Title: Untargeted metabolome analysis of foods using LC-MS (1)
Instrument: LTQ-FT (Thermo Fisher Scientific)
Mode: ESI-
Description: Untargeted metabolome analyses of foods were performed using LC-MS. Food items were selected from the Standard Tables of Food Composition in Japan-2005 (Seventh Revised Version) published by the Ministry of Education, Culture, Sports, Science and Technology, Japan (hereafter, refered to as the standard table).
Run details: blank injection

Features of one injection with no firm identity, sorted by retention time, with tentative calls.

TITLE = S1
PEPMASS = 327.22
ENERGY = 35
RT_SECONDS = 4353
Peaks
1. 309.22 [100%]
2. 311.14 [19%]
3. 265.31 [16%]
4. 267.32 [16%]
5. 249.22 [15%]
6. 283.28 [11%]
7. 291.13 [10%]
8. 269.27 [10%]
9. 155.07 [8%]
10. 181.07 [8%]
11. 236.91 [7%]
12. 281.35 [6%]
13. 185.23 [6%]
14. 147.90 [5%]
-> Ion formula probably C18H31O5-. The call may need more than this one scan.

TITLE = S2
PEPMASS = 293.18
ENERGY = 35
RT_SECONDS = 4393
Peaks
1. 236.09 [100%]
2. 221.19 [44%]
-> Ion formula probably C17H25O4-. The call may need more than this one scan.

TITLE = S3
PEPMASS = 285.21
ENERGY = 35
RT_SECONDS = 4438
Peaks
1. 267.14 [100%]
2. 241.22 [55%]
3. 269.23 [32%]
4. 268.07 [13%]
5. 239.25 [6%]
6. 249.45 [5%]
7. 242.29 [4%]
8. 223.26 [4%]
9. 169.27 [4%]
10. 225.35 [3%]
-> Ion formula probably C16H29O4-. The call may need more than this one scan.

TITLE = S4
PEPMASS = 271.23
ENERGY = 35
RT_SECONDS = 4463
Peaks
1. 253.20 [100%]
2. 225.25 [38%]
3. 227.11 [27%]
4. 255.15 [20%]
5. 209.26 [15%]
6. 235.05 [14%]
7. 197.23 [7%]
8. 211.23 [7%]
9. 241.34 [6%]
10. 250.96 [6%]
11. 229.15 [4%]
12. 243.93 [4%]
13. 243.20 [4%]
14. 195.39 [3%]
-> Ion formula probably C16H31O3-. The call may need more than this one scan.

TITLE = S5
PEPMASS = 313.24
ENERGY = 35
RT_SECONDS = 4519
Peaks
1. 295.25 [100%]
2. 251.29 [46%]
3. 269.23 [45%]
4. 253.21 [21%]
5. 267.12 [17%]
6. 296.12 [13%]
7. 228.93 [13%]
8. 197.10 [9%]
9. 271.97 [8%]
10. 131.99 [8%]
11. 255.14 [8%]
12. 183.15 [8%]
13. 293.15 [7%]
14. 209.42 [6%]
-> Ion formula probably C18H33O4-. The call may need more than this one scan.

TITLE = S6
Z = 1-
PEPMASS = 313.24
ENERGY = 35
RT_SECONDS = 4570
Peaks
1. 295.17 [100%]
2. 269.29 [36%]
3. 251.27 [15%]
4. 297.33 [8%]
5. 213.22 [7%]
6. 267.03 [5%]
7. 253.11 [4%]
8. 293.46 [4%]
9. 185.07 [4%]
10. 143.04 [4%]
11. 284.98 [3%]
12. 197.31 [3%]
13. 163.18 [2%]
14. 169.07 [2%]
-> Ion formula probably C18H33O4-. The call may need more than this one scan.

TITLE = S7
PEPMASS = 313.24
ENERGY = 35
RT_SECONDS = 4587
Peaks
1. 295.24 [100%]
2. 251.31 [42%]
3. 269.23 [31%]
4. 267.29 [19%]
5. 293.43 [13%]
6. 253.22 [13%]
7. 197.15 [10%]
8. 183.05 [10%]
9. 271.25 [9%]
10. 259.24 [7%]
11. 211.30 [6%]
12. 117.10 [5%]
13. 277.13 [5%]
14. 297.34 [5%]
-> Ion formula probably C18H33O4-. The call may need more than this one scan.

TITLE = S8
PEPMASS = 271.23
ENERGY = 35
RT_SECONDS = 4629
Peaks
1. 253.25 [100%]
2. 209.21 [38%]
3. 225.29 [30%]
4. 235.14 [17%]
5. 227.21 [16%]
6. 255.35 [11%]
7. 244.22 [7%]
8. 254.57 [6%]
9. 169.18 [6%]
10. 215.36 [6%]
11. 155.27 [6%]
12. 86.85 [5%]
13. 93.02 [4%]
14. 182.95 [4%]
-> Ion formula probably C16H31O3-. The call may need more than this one scan.

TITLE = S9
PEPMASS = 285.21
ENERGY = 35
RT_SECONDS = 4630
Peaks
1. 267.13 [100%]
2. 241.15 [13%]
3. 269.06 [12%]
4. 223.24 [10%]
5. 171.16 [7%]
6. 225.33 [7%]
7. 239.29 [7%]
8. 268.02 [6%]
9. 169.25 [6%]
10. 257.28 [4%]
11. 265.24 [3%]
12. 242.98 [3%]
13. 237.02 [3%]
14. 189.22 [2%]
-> Ion formula probably C16H29O4-. The call may need more than this one scan.

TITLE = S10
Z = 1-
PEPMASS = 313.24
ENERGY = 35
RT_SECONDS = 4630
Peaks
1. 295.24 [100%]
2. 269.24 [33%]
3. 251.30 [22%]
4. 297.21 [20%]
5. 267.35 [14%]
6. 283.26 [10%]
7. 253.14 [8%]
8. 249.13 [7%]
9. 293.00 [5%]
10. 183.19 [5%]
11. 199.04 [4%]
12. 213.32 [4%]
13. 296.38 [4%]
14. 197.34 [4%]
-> Ion formula probably C18H33O4-. The call may need more than this one scan.

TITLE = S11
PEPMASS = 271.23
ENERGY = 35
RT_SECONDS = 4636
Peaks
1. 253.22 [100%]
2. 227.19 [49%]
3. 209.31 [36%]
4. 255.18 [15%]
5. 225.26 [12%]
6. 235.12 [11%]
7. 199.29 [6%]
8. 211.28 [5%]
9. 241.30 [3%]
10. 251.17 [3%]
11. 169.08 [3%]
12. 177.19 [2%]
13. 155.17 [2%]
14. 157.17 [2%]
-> Ion formula probably C16H31O3-. The call may need more than this one scan.

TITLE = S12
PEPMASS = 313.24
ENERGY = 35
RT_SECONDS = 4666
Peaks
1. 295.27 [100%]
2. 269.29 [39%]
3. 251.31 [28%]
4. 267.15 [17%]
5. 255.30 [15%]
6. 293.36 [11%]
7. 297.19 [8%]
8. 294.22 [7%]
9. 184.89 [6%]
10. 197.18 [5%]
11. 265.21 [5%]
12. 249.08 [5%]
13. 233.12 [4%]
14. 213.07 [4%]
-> Ion formula probably C18H33O4-. The call may need more than this one scan.

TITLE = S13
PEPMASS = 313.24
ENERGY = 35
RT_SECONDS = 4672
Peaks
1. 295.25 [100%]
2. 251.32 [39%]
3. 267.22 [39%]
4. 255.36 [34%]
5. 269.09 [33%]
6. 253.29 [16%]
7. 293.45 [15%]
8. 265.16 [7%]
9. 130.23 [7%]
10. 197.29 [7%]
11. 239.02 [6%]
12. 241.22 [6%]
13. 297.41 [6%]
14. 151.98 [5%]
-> Ion formula probably C18H33O4-. The call may need more than this one scan.

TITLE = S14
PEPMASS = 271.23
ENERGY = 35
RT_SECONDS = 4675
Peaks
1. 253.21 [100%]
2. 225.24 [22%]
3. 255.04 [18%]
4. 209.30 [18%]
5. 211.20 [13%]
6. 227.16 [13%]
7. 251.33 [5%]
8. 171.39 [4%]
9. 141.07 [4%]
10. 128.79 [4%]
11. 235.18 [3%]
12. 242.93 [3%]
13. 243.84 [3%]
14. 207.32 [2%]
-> Ion formula probably C16H31O3-. The call may need more than this one scan.

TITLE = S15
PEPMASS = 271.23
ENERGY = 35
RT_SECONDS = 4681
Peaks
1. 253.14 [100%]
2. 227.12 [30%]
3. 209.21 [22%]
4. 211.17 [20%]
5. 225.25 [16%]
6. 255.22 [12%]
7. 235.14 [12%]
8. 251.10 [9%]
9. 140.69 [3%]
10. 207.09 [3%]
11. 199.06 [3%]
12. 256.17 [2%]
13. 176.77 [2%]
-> Ion formula probably C16H31O3-. The call may need more than this one scan.

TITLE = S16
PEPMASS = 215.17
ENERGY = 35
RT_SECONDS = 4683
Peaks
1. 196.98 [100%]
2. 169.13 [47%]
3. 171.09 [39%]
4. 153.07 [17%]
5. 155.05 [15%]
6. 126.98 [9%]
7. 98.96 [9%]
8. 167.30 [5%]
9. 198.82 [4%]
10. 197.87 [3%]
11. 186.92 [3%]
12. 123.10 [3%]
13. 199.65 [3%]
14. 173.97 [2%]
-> Ion formula probably C12H23O3-. The call may need more than this one scan.

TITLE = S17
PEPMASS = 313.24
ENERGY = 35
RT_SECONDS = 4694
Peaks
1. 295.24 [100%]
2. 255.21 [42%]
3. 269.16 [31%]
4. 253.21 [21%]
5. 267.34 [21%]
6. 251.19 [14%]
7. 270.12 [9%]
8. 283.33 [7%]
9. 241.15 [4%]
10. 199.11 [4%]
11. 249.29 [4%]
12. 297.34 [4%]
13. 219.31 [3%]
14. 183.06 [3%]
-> Ion formula probably C18H33O4-. The call may need more than this one scan. The spectrum may be mixed.

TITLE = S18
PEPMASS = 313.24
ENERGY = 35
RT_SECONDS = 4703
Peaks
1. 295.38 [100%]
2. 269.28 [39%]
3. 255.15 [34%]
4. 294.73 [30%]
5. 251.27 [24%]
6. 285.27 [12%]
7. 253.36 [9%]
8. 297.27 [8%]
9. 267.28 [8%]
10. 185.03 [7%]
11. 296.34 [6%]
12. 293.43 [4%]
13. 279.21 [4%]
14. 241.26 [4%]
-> Ion formula probably C18H33O4-. The call may need more than this one scan.

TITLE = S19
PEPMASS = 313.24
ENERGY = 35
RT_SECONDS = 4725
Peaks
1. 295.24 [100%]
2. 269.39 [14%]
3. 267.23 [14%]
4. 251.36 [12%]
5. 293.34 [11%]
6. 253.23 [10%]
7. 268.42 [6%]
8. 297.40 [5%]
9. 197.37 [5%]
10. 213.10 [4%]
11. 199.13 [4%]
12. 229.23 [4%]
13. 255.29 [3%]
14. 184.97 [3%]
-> Ion formula probably C18H33O4-. The call may need more than this one scan.

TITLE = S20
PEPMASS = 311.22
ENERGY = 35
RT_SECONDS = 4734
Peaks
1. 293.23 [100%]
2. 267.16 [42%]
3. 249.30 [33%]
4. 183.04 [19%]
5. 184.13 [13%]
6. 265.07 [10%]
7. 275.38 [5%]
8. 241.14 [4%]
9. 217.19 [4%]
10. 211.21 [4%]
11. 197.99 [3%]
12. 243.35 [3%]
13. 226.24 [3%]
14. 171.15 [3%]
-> Ion formula probably C18H31O4-. The call may need more than this one scan.

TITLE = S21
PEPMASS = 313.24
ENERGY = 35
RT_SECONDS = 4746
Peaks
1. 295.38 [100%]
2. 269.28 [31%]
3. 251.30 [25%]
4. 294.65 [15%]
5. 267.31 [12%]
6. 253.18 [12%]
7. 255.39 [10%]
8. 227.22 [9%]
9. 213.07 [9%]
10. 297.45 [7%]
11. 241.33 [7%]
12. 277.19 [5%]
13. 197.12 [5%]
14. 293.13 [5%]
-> Ion formula probably C18H33O4-. The call may need more than this one scan.

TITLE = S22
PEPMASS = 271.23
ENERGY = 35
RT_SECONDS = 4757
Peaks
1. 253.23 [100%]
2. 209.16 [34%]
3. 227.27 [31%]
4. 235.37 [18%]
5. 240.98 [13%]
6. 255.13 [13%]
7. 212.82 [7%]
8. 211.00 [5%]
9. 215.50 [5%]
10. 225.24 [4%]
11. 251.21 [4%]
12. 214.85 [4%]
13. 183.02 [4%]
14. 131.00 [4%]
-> Ion formula probably C16H31O3-. The call may need more than this one scan.

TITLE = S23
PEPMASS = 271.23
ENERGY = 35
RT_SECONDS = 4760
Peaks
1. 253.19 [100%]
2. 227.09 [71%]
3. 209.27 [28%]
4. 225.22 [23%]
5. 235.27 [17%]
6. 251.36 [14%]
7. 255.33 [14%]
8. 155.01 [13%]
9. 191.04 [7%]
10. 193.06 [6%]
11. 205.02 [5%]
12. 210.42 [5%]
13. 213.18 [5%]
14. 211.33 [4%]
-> Ion formula probably C16H31O3-. The call may need more than this one scan.

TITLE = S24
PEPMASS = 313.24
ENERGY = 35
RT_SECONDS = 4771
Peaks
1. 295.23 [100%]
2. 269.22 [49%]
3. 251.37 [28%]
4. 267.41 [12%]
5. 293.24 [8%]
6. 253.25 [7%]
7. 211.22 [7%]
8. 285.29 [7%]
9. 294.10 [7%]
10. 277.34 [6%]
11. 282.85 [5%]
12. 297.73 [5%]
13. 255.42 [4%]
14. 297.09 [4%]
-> Ion formula probably C18H33O4-. The call may need more than this one scan.

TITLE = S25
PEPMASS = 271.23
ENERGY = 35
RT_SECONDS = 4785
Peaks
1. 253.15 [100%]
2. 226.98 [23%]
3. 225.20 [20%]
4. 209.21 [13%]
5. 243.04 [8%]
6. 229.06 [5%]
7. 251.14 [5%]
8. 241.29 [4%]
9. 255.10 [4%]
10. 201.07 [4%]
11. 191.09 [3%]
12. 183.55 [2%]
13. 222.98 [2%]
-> Ion formula probably C16H31O3-. The call may need more than this one scan.

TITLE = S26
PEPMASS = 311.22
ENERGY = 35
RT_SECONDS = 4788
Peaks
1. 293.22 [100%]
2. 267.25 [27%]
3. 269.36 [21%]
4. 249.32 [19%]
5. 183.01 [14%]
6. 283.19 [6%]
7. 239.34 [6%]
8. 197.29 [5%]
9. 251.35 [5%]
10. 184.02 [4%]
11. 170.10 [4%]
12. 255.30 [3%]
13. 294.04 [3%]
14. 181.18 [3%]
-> Ion formula probably C18H31O4-. The call may need more than this one scan.

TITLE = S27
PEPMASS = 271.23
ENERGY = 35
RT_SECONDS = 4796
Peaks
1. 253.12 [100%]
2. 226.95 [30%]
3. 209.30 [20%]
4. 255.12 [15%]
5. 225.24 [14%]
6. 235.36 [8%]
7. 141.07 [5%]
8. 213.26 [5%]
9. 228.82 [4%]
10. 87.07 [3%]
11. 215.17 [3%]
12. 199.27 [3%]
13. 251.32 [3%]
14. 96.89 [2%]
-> Ion formula probably C16H31O3-. The call may need more than this one scan.

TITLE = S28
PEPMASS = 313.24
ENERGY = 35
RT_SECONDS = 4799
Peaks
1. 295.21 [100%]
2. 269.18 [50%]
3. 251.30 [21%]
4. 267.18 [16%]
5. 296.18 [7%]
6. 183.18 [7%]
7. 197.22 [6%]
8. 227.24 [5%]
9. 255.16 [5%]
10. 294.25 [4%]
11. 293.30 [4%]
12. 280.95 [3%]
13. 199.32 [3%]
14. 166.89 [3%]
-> Ion formula probably C18H33O4-. The call may need more than this one scan.

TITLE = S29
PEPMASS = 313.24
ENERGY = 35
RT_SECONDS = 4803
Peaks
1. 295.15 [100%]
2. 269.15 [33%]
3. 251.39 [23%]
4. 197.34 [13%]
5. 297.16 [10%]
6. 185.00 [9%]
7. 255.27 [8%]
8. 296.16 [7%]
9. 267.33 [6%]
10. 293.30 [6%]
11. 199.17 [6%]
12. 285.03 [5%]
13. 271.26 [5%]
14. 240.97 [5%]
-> Ion formula probably C18H33O4-. The call may need more than this one scan.
